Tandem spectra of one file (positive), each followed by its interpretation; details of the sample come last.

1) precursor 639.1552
(70.0667 6%), (84.0473 5%), (84.0834 6%), (86.0968 7%), (110.0741 5%), (114.0674 5%), (120.0820 6%), (129.1037 6%), (136.0758 7%), (147.0457 20%), (175.0385 33%) [C10H7O3+], (177.0544 8%) [C10H9O3+], (181.0481 17%), (207.0654 99%) [C11H11O4+], (208.0685 25%), (219.1037 9%), (255.0597 8%), (285.0764 6%) [C16H13O5+], (301.0713 7%) [C16H13O6+], (331.0814 100%) [C17H15O7+], (332.0870 19%), (493.1319 9%)
Interpretation: Ion C28H31O17+, likely [M+H]+ of C28H30O17; structure open. Class: Organooxygen compounds. A better scan would help confirm this. Confidence 0.75. Retention time: 4.2 min.

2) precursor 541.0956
(271.0599 51%) [C15H11O5+], (272.0631 9%), (293.0422 100%) [C15H10NaO5+], (294.0459 17%), (295.0490 2%), (309.0105 3%), (327.0177 6%) [C7H12NaO13+], (328.0251 2%), (345.0288 9%), (363.0377 8%), (455.0958 9%) [C21H20NaO10+ (loss of C3H2O3)], (456.0986 3%), (497.1064 7%) [C23H22NaO11+ (loss of CO2)], (523.0826 2%), (541.0950 34%) [C24H22NaO13+ precursor]
Interpretation: Likely Malonylgenistin, O=C(O)CC(=O)OCC1OC(Oc2cc(O)c3c(=O)c(-c4ccc(O)cc4)coc3c2)C(O)C(O)C1O or a close isomer (C24H22O13, [M+Na]+). Confidence 0.75. Retention time: 4.3 min.
Candidates for C24H22O13 [M+Na]+, with the chance of each: Malonylgenistin, O=C(O)CC(=O)OCC1OC(Oc2cc(O)c3c(=O)c(-c4ccc(O)cc4)coc3c2)C(O)C(O)C1O, p=23%; O=C(O)CC(=O)OCC1OC(Oc2cc(O)c3c(=O)cc(-c4ccc(O)cc4)oc3c2)C(O)C(O)C1O, p=16%; none of these, p=61%

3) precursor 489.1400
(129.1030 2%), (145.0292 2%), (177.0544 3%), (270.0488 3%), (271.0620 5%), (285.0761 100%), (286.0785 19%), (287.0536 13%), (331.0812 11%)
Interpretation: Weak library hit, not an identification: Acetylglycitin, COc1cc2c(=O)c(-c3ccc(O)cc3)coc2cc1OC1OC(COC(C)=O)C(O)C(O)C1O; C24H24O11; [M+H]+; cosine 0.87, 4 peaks. No confident formula. Retention time: 4.4 min.

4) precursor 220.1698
(108.0815 12%) [C7H10N+], (118.0642 9%), (135.0686 25%) [C8H9NO+•], (136.0763 36%) [C8H10NO+ (loss of C6H12)], (164.1082 100%) [C10H14NO+ (loss of C4H8)], (165.1073 12%), (176.9821 5%), (218.2100 5%)
Interpretation: Tentative composition C14H22NO+. This spectrum alone may not be enough to confirm it. Confidence 0.82. Retention time: 4.4 min.
Candidates for C14H21NO [M+H]+, with the chance of each: 6-Ethoxy-2,3,4-trimethyl-1,2,3,4-tetrahydroquinoline, CCOc1ccc2c(c1)C(C)CC(C)(C)N2, p=30%; 8-ethoxy-2,2,4-trimethyl-3,4-dihydro-1H-quinoline, CCOc1cccc2c1NC(C)(C)CC2C, p=16%; 7-ethoxy-2,2,4-trimethyl-3,4-dihydro-1H-quinoline, CCOc1ccc2c(c1)NC(C)(C)CC2C, p=4%; 7-ethoxy-1,1,3-trimethyl-2,3-dihydroinden-4-amine, CCOc1ccc(N)c2c1C(C)(C)CC2C, p=3%; none of these, p=47%

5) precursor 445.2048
(110.9768 1%), (147.0454 1%), (155.0329 1%), (158.9967 1%), (170.9975 1%), (185.0395 1%), (201.0375 1%), (231.0168 2%), (249.0291 2%), (269.0783 1%), (271.0590 6%), (275.0753 1%), (291.0392 2%), (313.1626 3%) [C14H26NaO6+], (333.0801 36%) [C11H18NaO10+], (334.0826 6%), (335.0922 3%), (347.1381 2%), (423.0833 1%), (445.2049 100%) [C19H34NaO10+ precursor]
Interpretation: [M+Na]+ of C19H34O10; a weak lead is 1-Octen-3-yl primeveroside, C=CC(CCCCC)OC1OC(COC2OCC(O)C(O)C2O)C(O)C(O)C1O or something close to it. Class: Fatty Acyls. A better scan would help confirm this. Confidence 0.60. Retention time: 4.4 min.
Candidates for C19H34O10 [M+Na]+, with the chance of each: 1-Octen-3-yl primeveroside, C=CC(CCCCC)OC1OC(COC2OCC(O)C(O)C2O)C(O)C(O)C1O, p=31%; none of these, p=69%

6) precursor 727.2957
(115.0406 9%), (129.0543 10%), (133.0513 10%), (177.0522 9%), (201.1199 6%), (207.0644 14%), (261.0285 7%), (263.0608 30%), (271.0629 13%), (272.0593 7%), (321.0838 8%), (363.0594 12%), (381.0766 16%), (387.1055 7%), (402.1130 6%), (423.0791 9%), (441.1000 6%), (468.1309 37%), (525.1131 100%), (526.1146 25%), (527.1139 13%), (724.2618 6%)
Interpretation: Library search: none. No confident formula. Small ions: 133.0513 C6H5N4+, 129.0543 C6H9O3+. Retention time: 4.7 min.

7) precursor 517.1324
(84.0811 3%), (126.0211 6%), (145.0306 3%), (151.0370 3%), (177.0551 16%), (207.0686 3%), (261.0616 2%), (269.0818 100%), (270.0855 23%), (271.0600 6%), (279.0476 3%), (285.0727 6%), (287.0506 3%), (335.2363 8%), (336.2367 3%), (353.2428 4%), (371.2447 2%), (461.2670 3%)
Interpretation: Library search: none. No confident formula. Retention time: 4.7 min.

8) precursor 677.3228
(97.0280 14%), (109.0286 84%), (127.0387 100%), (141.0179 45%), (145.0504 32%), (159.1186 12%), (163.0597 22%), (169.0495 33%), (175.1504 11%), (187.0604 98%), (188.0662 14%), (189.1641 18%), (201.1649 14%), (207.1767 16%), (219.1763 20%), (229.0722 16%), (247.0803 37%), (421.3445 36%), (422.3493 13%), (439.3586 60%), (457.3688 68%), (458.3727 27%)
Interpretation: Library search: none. No confident formula. Small ions: 127.0387 C6H7O3+, 109.0286 C6H5O2+. Retention time: 4.8 min.

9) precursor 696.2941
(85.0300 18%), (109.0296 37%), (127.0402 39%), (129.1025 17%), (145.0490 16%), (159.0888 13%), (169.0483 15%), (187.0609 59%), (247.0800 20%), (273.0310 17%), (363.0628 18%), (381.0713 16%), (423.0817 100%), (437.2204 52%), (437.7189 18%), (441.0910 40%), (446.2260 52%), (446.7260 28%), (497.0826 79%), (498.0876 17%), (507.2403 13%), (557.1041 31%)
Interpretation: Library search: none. No confident formula. Small ions: 129.1025 C6H13N2O+. Retention time: 4.8 min.

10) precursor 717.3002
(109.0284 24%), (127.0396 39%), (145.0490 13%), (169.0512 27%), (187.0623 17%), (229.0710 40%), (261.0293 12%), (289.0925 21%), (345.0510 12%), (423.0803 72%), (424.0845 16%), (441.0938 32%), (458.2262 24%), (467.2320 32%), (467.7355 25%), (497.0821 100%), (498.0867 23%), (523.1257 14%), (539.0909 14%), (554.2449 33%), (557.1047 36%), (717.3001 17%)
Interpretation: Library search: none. No confident formula. Small ions: 169.0512 C9H5N4+, 127.0396 C6H7O3+, 109.0284 C6H5O2+. Retention time: 5.0 min.

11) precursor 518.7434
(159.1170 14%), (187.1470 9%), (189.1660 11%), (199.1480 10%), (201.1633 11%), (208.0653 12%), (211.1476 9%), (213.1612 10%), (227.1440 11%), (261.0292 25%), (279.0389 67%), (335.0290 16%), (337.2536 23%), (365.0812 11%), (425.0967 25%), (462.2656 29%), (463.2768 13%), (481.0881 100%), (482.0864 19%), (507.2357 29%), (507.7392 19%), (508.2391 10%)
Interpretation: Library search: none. No confident formula. Small ions: 159.1170 C12H15+. Retention time: 5.2 min.

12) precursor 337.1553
(117.0334 14%) [C8H5O+], (134.0359 3%), (144.0806 15%) [C10H10N+], (145.0284 82%) [C9H5O2+], (146.0307 7%), (149.0595 12%) [C9H9O2+], (177.0549 100%) [C10H9O3+ feruloyl acylium], (178.0592 8%)
Interpretation: Likely COc1cc(C=CC(=O)NCCc2c[nH]c3ccccc23)ccc1O (C20H20N2O3, [M+H]+). Confidence 0.75. Retention time: 5.3 min.
Candidates for C20H20N2O3 [M+H]+, with the chance of each: COc1cc(C=CC(=O)NCCc2c[nH]c3ccccc23)ccc1O, p=75%; none of these, p=25%

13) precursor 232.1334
(132.0817 3%), (134.0982 4%), (135.1055 7%), (146.0971 5%) [C10H12N+ (loss of C4H6O2)], (148.1134 2%), (158.0965 4%), (160.0759 2%), (161.0830 10%) [C10H11NO+•], (162.0920 5%) [C10H12NO+ (loss of C4H6O)], (174.0938 5%), (175.0989 15%) [C11H13NO+•], (176.1071 11%) [C11H14NO+ (loss of C3H4O)], (187.0966 2%), (189.0790 27%) [C11H11NO2+•], (204.1022 100%) [C12H14NO2+ (loss of C2H4)], (205.1070 11%), (217.1064 3%), (232.1327 18%) [C14H18NO2+ precursor]
Interpretation: Ion C14H18NO2+, likely [M+H]+ of C14H17NO2; structure open. Confidence 0.71. Retention time: 5.3 min.
Candidates for C14H17NO2 [M+H]+, with the chance of each: 6-ethoxy-2,2,4-trimethylquinolin-8-one, CCOC1=CC(=O)C2=NC(C)(C)C=C(C)C2=C1, p=17%; none of these, p=83%

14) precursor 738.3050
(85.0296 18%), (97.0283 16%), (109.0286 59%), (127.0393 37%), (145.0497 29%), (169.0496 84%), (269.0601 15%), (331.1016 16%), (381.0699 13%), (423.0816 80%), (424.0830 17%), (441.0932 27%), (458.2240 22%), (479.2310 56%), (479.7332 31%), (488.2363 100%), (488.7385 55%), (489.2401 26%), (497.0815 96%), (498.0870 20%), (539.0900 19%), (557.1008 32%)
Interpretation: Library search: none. No confident formula. Small ions: 169.0496 C8H9O4+, 145.0497 C6H9O4+, 127.0393 C6H7O3+, 109.0286 C6H5O2+, 97.0283 C5H5O2+. Retention time: 5.4 min.

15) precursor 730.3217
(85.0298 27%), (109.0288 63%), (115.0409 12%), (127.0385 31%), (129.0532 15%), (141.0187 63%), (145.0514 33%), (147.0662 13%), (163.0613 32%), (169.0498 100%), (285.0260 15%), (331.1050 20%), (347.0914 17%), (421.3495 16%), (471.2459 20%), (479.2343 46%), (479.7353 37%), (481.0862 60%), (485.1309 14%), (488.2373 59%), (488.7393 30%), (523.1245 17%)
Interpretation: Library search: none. No confident formula. Small ions: 169.0498 C8H9O4+, 145.0514 C7H5N4+, 141.0187 C6H5O4+, 109.0288 C6H5O2+. Retention time: 5.4 min.

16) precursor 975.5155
(109.0301 36%), (127.0392 15%) [C6H7O3+], (141.0185 21%) [C6H5O4+], (145.0502 39%) [C6H9O4+], (159.0283 20%) [C6H7O5+], (163.0610 34%) [C6H11O5+], (169.0503 61%) [C8H9O4+], (191.1796 22%) [C14H23+], (203.1804 17%) [C15H23+], (331.1028 31%) [C14H19O9+], (361.0403 71%) [C13H13O12+], (377.0322 17%), (421.3458 24%) [C30H45O+], (439.3601 100%), (440.3635 28%), (453.3373 15%) [C30H45O3+], (455.3553 22%), (457.3688 74%) [C30H49O3+], (458.3721 24%), (488.2364 30%) [C34H32O3+•], (488.7349 17%), (959.5008 26%)
Interpretation: Ion formula C48H79O20+; adduct and structure open. Confidence 0.94. Retention time: 5.4 min.

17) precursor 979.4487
(145.0491 3%), (163.0602 3%), (175.1482 3%), (191.1794 5%) [C14H23+], (203.0168 14%) [C5H8NaO7+], (203.1800 3%), (205.1960 4%), (241.0314 4%), (361.0383 94%) [C11H14NaO12+], (362.0433 10%), (363.0451 3%), (377.0317 3%), (379.0456 5%) [C20H11O8+], (439.3569 15%) [C30H47O2+], (440.3597 8%), (441.3609 3%), (457.3682 3%), (458.3696 3%), (641.4023 17%) [C36H58NaO8+], (642.4064 6%), (977.4373 18%), (979.4516 100%) [C47H72NaO20+ precursor]
Interpretation: Likely Betavulgaroside III, CC1(C)CCC2(C(=O)OC3OC(CO)C(O)C(O)C3O)CCC3(C)C(=CCC4C5(C)CCC(OC6OC(C(=O)O)C(O)C(OC(OCC(=O)O)C(O)C(=O)O)C6O)C(C)(C)C5CCC43C)C2C1 or a close isomer (C47H72O20, [M+Na]+). Class: Prenol lipids. Confidence 0.76. Retention time: 5.4 min.
Candidates for C47H72O20 [M+Na]+, with the chance of each: Betavulgaroside III, CC1(C)CCC2(C(=O)OC3OC(CO)C(O)C(O)C3O)CCC3(C)C(=CCC4C5(C)CCC(OC6OC(C(=O)O)C(O)C(OC(OCC(=O)O)C(O)C(=O)O)C6O)C(C)(C)C5CCC43C)C2C1, p=76%; none of these, p=24%

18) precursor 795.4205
(123.1146 6%), (135.1157 7%), (141.0180 32%) [C6H5O4+], (159.0281 29%) [C6H7O5+], (189.1635 19%) [C14H21+], (191.1799 100%) [C14H23+], (192.1831 9%), (201.1652 11%), (203.1793 87%) [C15H23+], (204.1836 8%), (205.1956 21%) [C15H25+], (217.0357 12%), (221.1879 6%), (235.1689 11%) [C15H23O2+], (245.0269 11%), (247.1697 7%) [C16H23O2+], (249.1846 39%) [C16H25O2+], (263.0403 32%) [C9H11O9+], (281.0547 7%), (393.3522 11%) [C29H45+], (439.3593 98%), (440.3625 36%)
Interpretation: [M+H]+ of C41H62O15; a weak lead is Betavulgaroside IV, CC1(C)CCC2(C(=O)O)CCC3(C)C(=CCC4C5(C)CCC(OC6OC(C(=O)O)C(O)C(OC(OCC(=O)O)C(O)C(=O)O)C6O)C(C)(C)C5CCC43C)C2C1 or something close to it. Confidence 0.69. Retention time: 5.5 min.
Candidates for C41H62O15 [M+H]+, with the chance of each: Betavulgaroside IV, CC1(C)CCC2(C(=O)O)CCC3(C)C(=CCC4C5(C)CCC(OC6OC(C(=O)O)C(O)C(OC(OCC(=O)O)C(O)C(=O)O)C6O)C(C)(C)C5CCC43C)C2C1, p=69%; none of these, p=31%

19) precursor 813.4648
(135.1177 17%) [C10H15+], (141.0179 47%) [C6H5O4+], (159.0285 19%) [C6H7O5+], (163.0617 22%), (163.1501 10%), (169.0494 10%) [C8H9O4+], (177.1654 11%), (191.1804 16%) [C14H23+], (201.1659 12%), (203.1777 11%), (215.1799 13%) [C16H23+], (219.1756 15%) [C15H23O+], (263.2017 17%) [C17H27O2+], (399.3278 13%), (420.1821 50%), (421.1830 11%), (421.3459 59%) [C30H45O+], (422.3498 13%), (439.3575 99%) [C30H47O2+], (440.3609 39%), (457.3686 100%) [C30H49O3+], (458.3719 36%)
Interpretation: [M+H]+ of C42H68O15; a weak lead is Kudzusaponin SA1, CC1(C)CC2C3=CCC4C5(C)CCC(OC6OC(C(=O)O)C(O)C(O)C6OC6OC(CO)C(O)C(O)C6O)C(C)(CO)C5CCC4(C)C3(C)CCC2(C)C(O)C1O or something close to it. Confidence 0.52. Retention time: 5.5 min.
Candidates for C42H68O15 [M+H]+, with the chance of each: Kudzusaponin SA1, CC1(C)CC2C3=CCC4C5(C)CCC(OC6OC(C(=O)O)C(O)C(O)C6OC6OC(CO)C(O)C(O)C6O)C(C)(CO)C5CCC4(C)C3(C)CCC2(C)C(O)C1O, p=35%; CC1(CO)CCC2(CO)C(O)CC3(C)C(=CCC4C5(C)CCC(OC6OC(C(=O)O)C(O)C(OC7OC(CO)C(O)C(O)C7O)C6O)C(C)(C)C5CCC43C)C2C1, p=4%; CC1(CO)CC(O)C2(C)CCC3(C)C(=CCC4C5(C)CCC(OC6OC(C(=O)O)C(O)C(O)C6OC6OC(CO)C(O)C(O)C6O)C(C)(CO)C5CCC43C)C2C1, p=4%; none of these, p=57%

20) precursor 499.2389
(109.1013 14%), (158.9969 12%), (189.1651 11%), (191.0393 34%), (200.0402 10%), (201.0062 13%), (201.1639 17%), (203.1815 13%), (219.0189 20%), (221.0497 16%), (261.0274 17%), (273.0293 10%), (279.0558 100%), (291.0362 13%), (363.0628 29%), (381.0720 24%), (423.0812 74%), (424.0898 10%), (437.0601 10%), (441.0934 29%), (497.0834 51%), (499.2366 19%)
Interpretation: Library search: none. No confident formula. Small ions: 109.1013 C8H13+. Retention time: 5.7 min.

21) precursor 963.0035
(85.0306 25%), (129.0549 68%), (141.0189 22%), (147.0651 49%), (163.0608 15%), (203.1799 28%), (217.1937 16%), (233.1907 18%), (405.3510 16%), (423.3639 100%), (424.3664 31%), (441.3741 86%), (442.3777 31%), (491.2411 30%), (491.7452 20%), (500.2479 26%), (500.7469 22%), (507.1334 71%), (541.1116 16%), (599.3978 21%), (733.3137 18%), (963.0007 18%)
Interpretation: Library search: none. No confident formula. Small ions: 141.0189 C6H5O4+, 129.0549 C6H9O3+. Retention time: 5.8 min.

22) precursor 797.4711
(141.0186 57%) [C6H5O4+], (145.0492 13%) [C6H9O4+], (159.0289 18%) [C6H7O5+], (163.0610 26%) [C6H11O5+], (163.1474 9%) [C12H19+], (177.0387 9%) [C6H9O6+], (191.1820 9%), (201.1633 10%) [C15H21+], (203.1803 22%) [C15H23+], (215.1799 9%) [C16H23+], (217.1970 19%), (219.1750 9%) [C15H23O+], (221.1891 20%), (229.1955 10%) [C17H25+], (233.1899 11%) [C16H25O+], (247.2035 9%), (405.3550 10%), (423.3625 100%) [C30H47O+], (424.3667 39%), (441.3745 86%) [C30H49O2+], (442.3792 23%), (599.3956 10%) [C36H55O7+]
Interpretation: [M+H]+ of C42H68O14; a weak lead is Soyasaponin III, CC1(C)CC(O)C2(C)CCC3(C)C(=CCC4C5(C)CCC(OC6OC(C(=O)O)C(O)C(O)C6OC6OC(CO)C(O)C(O)C6O)C(C)(CO)C5CCC43C)C2C1 or something close to it. Class: Prenol lipids. Confidence 0.69. Retention time: 5.9 min.
Candidates for C42H68O14 [M+H]+, with the chance of each: Soyasaponin III, CC1(C)CC(O)C2(C)CCC3(C)C(=CCC4C5(C)CCC(OC6OC(C(=O)O)C(O)C(O)C6OC6OC(CO)C(O)C(O)C6O)C(C)(CO)C5CCC43C)C2C1, p=69%; CC1(C)CC2C3=CCC4C5(C)CCC(OC6OC(C(=O)O)C(O)C(O)C6OC6OC(CO)C(O)C(O)C6O)C(C)(CO)C5CCC4(C)C3(C)CCC2(C)CC1O, p=7%; none of these, p=24%

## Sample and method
Sample origin: Mus musculus
MS platform: maXis
Preparation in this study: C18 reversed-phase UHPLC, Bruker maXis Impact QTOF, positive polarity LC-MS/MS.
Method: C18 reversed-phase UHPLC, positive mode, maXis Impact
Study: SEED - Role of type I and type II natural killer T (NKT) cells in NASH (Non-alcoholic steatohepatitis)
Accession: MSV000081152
